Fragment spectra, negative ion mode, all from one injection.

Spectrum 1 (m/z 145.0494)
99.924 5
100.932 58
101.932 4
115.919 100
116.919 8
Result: Reads as inorganic or metal-containing ion. (p = 0.80) The spectrum may be mixed. Elutes at 585 s. Energy setting: 21.5.

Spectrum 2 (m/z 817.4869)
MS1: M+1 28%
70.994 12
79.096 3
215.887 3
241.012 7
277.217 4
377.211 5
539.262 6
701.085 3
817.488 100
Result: Tentative composition C42H74O13P-. Elutes at 587 s. Energy setting: 21.5.

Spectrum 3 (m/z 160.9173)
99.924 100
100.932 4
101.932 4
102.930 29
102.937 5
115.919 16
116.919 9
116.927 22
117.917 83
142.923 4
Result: Reads as inorganic or metal-containing ion. (p = 0.80) The spectrum may be mixed. Elutes at 582 s. Energy setting: 21.5.

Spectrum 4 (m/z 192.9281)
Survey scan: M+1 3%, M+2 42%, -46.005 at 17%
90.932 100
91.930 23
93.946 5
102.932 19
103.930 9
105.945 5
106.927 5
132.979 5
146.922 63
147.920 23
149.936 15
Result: Reads as inorganic or metal-containing ion. (p = 0.80). Elutes at 583 s. Energy setting: 21.5.

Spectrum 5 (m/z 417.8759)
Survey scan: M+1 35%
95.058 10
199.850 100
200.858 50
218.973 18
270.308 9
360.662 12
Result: Reads as inorganic or metal-containing ion. (p = 0.65). Elutes at 584 s. Energy setting: 21.5.

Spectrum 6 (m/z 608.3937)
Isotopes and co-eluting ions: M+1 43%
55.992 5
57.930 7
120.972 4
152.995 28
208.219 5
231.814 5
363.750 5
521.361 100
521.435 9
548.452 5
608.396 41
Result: Probably PS O-24:0, C30H60NO9P, as [M-H]-. (p = 0.83). Elutes at 586 s. Energy setting: 21.5.
Annotated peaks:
608.396: precursor
521.361: C27H54O7P- (C3H5NO2 lost)
152.995: C3H6O5P-

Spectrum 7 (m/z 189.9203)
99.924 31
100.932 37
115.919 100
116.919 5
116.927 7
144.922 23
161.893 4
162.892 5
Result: Reads as inorganic or metal-containing ion. (p = 0.80). Elutes at 583 s. Energy setting: 21.5.

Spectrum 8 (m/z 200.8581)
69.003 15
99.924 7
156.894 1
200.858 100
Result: Reads as inorganic or metal-containing ion. This scan alone may not settle the call. (p = 0.78). Elutes at 587 s. Energy setting: 21.5.

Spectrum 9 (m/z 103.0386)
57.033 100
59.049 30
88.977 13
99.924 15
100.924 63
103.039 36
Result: Precursor loses CO2 to 59.049, CH2O2 to 57.033. No confident formula. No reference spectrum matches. Elutes at 584 s. Energy setting: 21.5.

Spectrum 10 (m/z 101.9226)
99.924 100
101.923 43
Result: Reads as inorganic or metal-containing ion. This scan alone may not settle the call. (p = 0.78) The spectrum may be mixed. Elutes at 585 s. Energy setting: 21.5.

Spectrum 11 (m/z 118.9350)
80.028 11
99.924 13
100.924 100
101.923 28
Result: Reads as inorganic or metal-containing ion. This scan alone may not settle the call. (p = 0.78) The spectrum may be mixed. Elutes at 586 s. Energy setting: 21.5.

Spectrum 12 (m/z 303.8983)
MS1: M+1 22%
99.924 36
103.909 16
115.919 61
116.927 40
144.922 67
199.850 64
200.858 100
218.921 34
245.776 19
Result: Reads as inorganic or metal-containing ion. (p = 0.80). Elutes at 587 s. Energy setting: 21.5.

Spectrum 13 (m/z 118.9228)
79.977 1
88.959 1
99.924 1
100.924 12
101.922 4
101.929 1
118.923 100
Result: Reads as inorganic or metal-containing ion. (p = 0.80) The spectrum may be mixed. Elutes at 586 s. Energy setting: 21.5.

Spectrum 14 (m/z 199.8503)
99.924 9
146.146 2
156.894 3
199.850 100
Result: Reads as inorganic or metal-containing ion. This scan alone may not settle the call. (p = 0.78). Elutes at 588 s. Energy setting: 21.5.

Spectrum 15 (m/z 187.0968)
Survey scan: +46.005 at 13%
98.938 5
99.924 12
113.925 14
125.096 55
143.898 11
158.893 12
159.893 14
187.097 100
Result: Reads as inorganic or metal-containing ion. This scan alone may not settle the call. (p = 0.78). Elutes at 589 s. Energy setting: 21.5.

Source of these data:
Organism: Solanum lycopersicum
Instrument: Thermo Q Exactive Plus Orbitrap
Sample: strain: Moneymaker; treatment: control (no waterlogging); method: C30 reversed phase, negative mode; material: roots; extract: isopropanol/chloroform/methanol lipid extraction
Title: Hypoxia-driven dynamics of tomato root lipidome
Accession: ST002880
